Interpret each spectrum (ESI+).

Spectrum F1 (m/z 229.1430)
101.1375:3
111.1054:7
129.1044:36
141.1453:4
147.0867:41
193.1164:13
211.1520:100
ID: Best ion formula, uncertain: C12H21O4+. A better scan would help confirm this. Some main peaks are unassigned, so the spectrum may be mixed. RT = 436 s

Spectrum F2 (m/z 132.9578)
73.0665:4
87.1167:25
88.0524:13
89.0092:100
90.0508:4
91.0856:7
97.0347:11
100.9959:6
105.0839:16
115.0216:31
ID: Likely inorganic or metal-containing ion. A better scan would help confirm this. RT = 430 s

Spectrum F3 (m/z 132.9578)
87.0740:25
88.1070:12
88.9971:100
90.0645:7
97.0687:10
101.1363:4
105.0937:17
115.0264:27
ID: Likely inorganic or metal-containing ion. A better scan would help confirm this. RT = 431 s

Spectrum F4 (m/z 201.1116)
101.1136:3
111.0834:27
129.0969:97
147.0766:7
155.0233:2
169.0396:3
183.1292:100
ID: Best ion formula, uncertain: C10H17O4+. A better scan would help confirm this. Some main peaks are unassigned, so the spectrum may be mixed. RT = 433 s

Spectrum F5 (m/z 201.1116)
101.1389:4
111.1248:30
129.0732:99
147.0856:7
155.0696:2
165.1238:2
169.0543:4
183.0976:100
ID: Best ion formula, uncertain: C10H17O4+. A better scan would help confirm this. Some main peaks are unassigned, so the spectrum may be mixed. RT = 432 s

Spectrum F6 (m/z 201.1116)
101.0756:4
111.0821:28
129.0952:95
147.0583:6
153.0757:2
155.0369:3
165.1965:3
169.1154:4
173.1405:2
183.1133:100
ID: Best ion formula, uncertain: C10H17O4+. A better scan would help confirm this. Some main peaks are unassigned, so the spectrum may be mixed. RT = 431 s

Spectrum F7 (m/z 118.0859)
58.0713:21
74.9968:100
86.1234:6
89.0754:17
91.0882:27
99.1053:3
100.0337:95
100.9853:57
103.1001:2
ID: Best ion formula, uncertain: C5H12NO2+. Some main peaks are unassigned, so the spectrum may be mixed. RT = 431 s

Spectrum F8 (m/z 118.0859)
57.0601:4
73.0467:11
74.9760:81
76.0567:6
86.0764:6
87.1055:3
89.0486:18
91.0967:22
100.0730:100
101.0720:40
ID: Best ion formula, uncertain: C5H12NO2+. Some main peaks are unassigned, so the spectrum may be mixed. RT = 432 s

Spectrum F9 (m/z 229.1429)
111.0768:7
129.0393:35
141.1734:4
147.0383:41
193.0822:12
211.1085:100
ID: Best ion formula, uncertain: C12H21O4+. A better scan would help confirm this. Some main peaks are unassigned, so the spectrum may be mixed. RT = 434 s

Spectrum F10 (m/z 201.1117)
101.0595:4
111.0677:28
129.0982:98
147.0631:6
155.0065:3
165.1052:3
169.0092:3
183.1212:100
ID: Best ion formula, uncertain: C10H17O4+. A better scan would help confirm this. Some main peaks are unassigned, so the spectrum may be mixed. RT = 429 s

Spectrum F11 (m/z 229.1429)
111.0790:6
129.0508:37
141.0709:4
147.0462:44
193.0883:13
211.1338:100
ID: Best ion formula, uncertain: C12H21O4+. A better scan would help confirm this. RT = 430 s.
Annotated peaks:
  111.0790: C7H11O+
  141.0709: C11H9+
  211.1338: C12H19O3+

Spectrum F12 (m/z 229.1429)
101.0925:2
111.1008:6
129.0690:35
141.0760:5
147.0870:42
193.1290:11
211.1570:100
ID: Best ion formula, uncertain: C12H21O4+. A better scan would help confirm this. Some main peaks are unassigned, so the spectrum may be mixed. RT = 435 s

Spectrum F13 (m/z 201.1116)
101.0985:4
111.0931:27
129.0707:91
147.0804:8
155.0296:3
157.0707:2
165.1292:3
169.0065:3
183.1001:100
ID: Best ion formula, uncertain: C10H17O4+. A better scan would help confirm this. RT = 435 s.
Annotated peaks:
  129.0707: C10H9+
  147.0804: C10H11O+
  183.1001: C10H15O3+

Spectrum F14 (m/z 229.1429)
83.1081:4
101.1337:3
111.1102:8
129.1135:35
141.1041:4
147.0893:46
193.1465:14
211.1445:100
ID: Best ion formula, uncertain: C12H21O4+. A better scan would help confirm this. Some main peaks are unassigned, so the spectrum may be mixed. RT = 433 s

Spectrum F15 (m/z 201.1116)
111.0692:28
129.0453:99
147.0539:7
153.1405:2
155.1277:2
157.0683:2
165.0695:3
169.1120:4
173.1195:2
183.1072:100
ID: Best ion formula, uncertain: C10H17O4+. A better scan would help confirm this. Some main peaks are unassigned, so the spectrum may be mixed. RT = 434 s

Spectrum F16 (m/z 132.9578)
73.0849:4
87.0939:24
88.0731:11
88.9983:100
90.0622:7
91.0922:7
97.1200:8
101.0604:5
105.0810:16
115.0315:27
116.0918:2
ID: Likely inorganic or metal-containing ion. A better scan would help confirm this. RT = 436 s

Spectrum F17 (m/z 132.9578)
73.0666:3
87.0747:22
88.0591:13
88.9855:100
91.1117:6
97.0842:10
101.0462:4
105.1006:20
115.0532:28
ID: Likely inorganic or metal-containing ion. A better scan would help confirm this. RT = 434 s

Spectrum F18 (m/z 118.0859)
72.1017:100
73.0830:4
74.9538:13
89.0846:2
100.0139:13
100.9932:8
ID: Best ion formula, uncertain: C5H12NO2+. Some main peaks are unassigned, so the spectrum may be mixed. RT = 433 s

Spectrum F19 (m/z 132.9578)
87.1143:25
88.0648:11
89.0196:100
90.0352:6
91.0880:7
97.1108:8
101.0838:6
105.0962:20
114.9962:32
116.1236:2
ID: Likely inorganic or metal-containing ion. A better scan would help confirm this. RT = 433 s

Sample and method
Organism or sample type: Homo sapiens
Mass spectrometer: LTQ Orbitrap Velos (Thermo Scientific)
Preparation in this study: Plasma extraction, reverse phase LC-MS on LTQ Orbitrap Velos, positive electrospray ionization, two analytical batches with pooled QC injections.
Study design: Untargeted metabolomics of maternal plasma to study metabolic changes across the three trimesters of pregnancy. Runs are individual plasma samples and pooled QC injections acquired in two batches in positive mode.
Material: maternal plasma
Study: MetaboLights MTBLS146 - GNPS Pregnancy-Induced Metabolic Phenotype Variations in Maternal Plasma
Tags: Homo sapiens
MassIVE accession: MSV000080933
